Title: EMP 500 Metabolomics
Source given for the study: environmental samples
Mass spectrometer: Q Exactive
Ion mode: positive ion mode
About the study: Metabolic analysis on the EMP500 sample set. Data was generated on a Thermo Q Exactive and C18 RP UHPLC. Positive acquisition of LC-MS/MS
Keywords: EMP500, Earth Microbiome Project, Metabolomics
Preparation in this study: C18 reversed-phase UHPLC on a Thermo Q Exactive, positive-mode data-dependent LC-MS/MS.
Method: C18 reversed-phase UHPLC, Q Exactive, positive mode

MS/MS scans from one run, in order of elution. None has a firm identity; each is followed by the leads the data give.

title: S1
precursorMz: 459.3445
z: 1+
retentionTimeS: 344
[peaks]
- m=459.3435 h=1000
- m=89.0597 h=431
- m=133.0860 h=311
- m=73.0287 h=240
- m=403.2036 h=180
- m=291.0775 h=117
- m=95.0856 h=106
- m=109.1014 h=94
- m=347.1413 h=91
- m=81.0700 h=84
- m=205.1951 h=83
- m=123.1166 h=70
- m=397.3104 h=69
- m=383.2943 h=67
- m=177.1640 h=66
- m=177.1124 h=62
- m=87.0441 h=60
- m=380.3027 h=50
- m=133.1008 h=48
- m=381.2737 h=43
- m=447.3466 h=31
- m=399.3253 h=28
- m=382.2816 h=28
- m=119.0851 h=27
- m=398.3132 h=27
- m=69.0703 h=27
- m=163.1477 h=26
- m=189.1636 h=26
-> By mass alone: 163.1477 C12H19+, 133.1008 C10H13+, 133.0860 C6H13O3+, 123.1166 C9H15+, 119.0851 C9H11+, 109.1014 C8H13+, 95.0856 C7H11+, 89.0597 C4H9O2+, 87.0441 C4H7O2+, 81.0700 C6H9+, 73.0287 C3H5O2+, 69.0703 C5H9+. Possible markers: 133.0860 (polyethylene glycol unit), 89.0597 (polyethylene glycol unit).

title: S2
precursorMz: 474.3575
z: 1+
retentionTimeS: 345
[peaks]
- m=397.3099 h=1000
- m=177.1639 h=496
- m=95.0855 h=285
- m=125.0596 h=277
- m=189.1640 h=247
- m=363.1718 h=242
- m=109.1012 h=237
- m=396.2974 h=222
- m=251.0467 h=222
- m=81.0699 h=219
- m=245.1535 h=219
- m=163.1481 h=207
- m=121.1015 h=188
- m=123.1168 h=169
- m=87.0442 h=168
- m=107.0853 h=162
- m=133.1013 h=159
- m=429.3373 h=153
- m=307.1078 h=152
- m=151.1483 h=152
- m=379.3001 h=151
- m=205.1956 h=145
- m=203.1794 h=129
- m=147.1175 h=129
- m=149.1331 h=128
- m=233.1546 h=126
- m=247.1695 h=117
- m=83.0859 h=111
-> Ion formula probably C29H48NO4+. Estimated probability 0.83.
Assigned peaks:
429.3373 = C28H45O3+ loss of CH3NO
397.3099 = C27H41O2+ loss of C2H7NO2
379.3001 = C27H39O+ loss of C2H9NO3
247.1695 = C16H23O2+
245.1535 = C16H21O2+
233.1546 = C15H21O2+
205.1956 = C15H25+
203.1794 = C15H23+
189.1640 = C14H21+
177.1639 = C13H21+
163.1481 = C12H19+
151.1483 = C11H19+
149.1331 = C11H17+
147.1175 = C11H15+
133.1013 = C10H13+
125.0596 = C7H9O2+
123.1168 = C9H15+
121.1015 = C9H13+
109.1012 = C8H13+
107.0853 = C8H11+
95.0855 = C7H11+
87.0442 = C4H7O2+
83.0859 = C6H11+
81.0699 = C6H9+

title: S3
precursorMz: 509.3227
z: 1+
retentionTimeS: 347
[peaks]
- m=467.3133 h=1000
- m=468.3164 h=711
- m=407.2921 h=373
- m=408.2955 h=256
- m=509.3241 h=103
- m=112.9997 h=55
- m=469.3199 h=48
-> Likely formula C30H46O5 ([M+Na]+, ion C30H46NaO5+). Estimated probability 0.84.
Assigned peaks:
509.3241 = C30H46NaO5+ (precursor)
467.3133 = C28H44NaO4+ loss of C2H2O
407.2921 = C26H40NaO2+

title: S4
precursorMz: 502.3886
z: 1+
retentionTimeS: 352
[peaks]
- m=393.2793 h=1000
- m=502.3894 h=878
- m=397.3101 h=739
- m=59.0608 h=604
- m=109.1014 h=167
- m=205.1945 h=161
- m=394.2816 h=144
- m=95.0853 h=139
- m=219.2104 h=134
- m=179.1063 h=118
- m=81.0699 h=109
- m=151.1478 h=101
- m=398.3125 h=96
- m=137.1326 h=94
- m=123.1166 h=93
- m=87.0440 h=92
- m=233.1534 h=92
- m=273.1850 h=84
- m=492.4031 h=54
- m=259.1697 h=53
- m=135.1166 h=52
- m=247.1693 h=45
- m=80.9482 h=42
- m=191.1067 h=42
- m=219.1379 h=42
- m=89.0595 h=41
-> Composition C31H52NO4+; not identified further. A better scan would help confirm this.

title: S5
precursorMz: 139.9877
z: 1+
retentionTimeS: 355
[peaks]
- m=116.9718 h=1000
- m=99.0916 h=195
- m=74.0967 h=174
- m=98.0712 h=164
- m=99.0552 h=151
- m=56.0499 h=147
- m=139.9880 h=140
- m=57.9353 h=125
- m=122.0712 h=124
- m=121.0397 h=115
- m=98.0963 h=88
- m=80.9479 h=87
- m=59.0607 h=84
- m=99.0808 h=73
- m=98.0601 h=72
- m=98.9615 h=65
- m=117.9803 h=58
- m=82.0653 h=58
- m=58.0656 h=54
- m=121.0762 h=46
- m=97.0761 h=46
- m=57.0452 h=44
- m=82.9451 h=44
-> Reads as nickel adduct ion (NiC4H6N2+). Estimated probability 0.60.

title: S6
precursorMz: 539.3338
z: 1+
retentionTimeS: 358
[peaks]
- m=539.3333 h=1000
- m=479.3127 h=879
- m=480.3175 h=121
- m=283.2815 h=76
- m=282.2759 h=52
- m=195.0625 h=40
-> [M+Na]+ of C31H48O6; best candidate, uncertain: Fusidic acid, CC(=O)OC1CC2(C)C(CC(O)C3C4(C)CCC(O)C(C)C4CCC32C)C1=C(CCC=C(C)C)C(=O)O. Estimated probability 0.69.
Assigned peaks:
539.3333 = C31H48NaO6+ (precursor)
479.3127 = C29H44NaO4+ loss of C2H4O2
195.0625 = C8H12NaO4+
Candidates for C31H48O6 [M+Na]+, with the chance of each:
0.69 Fusidic acid, CC(=O)OC1CC2(C)C(CC(O)C3C4(C)CCC(O)C(C)C4CCC32C)C1=C(CCC=C(C)C)C(=O)O
0.31 none of these

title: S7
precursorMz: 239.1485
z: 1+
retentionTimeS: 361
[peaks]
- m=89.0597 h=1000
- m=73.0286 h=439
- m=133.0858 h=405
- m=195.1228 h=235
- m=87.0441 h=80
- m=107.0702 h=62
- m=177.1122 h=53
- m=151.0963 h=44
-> Likely pentaethylene glycol, OCCOCCOCCOCCOCCO (C10H22O6, [M+H]+). Class: Organooxygen compounds. Estimated probability 0.88.
Assigned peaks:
195.1228 = C8H19O5+ loss of C2H4O
177.1122 = C8H17O4+ (*CCOCCOCCOCCO)
151.0963 = C6H15O4+ (*OCCOCCOCCO)
133.0858 = C6H13O3+ (*CCOCCOCCO)
107.0702 = C4H11O3+ (*OCCOCCO)
89.0597 = C4H9O2+ (*CCOCCO)
87.0441 = C4H7O2+
73.0286 = C3H5O2+
Candidates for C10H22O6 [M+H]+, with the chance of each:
0.88 pentaethylene glycol, OCCOCCOCCOCCOCCO
0.12 none of these

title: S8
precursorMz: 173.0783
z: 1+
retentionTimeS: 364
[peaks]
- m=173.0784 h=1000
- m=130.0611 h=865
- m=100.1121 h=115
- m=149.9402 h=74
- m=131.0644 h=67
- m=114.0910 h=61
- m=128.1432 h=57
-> Ion formula probably C6H14NaO4+. This ion alone may not settle the call.

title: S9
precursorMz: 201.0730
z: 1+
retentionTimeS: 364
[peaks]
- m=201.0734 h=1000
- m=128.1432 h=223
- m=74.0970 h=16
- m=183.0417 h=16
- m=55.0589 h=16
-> Ion formula probably C7H14NaO5+. This ion alone may not settle the call.

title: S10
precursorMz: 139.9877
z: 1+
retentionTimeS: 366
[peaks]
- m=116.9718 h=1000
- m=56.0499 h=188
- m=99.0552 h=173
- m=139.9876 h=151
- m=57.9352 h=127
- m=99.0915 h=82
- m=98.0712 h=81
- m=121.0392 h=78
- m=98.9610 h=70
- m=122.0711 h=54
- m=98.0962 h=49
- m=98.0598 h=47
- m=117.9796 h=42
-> Reads as nickel adduct ion (NiC4H6N2+). Estimated probability 0.60.

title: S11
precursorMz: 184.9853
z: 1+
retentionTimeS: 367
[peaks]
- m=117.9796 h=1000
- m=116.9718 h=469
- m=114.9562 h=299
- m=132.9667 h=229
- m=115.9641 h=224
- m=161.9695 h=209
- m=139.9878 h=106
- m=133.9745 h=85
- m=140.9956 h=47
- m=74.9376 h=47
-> Likely inorganic or metal-containing ion. Estimated probability 0.80.

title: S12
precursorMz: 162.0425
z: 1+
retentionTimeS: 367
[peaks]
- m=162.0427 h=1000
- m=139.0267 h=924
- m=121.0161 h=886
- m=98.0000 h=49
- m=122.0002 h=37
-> Composition C6H9KN3+; not identified further. This ion alone may not settle the call.

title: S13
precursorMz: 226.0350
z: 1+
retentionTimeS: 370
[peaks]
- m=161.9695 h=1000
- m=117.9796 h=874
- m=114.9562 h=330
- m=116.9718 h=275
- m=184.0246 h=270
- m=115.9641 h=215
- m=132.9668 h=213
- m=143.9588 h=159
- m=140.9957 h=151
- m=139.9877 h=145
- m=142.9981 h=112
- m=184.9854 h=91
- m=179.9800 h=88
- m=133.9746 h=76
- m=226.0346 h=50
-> Likely inorganic or metal-containing ion. A better scan would help confirm this. Estimated probability 0.78.

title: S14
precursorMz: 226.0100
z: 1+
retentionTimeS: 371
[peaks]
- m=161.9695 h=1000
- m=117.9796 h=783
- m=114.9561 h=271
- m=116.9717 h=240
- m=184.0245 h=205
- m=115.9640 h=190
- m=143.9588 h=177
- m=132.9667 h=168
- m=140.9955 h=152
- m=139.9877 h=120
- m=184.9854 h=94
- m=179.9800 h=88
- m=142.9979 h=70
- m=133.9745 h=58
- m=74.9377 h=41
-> Likely inorganic or metal-containing ion. Estimated probability 0.80.

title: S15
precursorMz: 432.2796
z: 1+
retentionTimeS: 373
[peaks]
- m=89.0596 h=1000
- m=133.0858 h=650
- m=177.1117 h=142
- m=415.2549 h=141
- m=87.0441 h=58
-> Likely Nonaethylene glycol, OCCOCCOCCOCCOCCOCCOCCOCCOCCO (C18H38O10, [M+NH4]+). Class: Organooxygen compounds. Estimated probability 0.88.
Assigned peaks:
415.2549 = C18H39O10+ loss of NH3
177.1117 = C8H17O4+ (*CCOCCOCCOCCO)
133.0858 = C6H13O3+ (*CCOCCOCCO)
89.0596 = C4H9O2+ (*CCOCCO)
87.0441 = C4H7O2+
Candidates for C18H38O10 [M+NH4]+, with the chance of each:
0.88 Nonaethylene glycol, OCCOCCOCCOCCOCCOCCOCCOCCOCCO
0.12 none of these
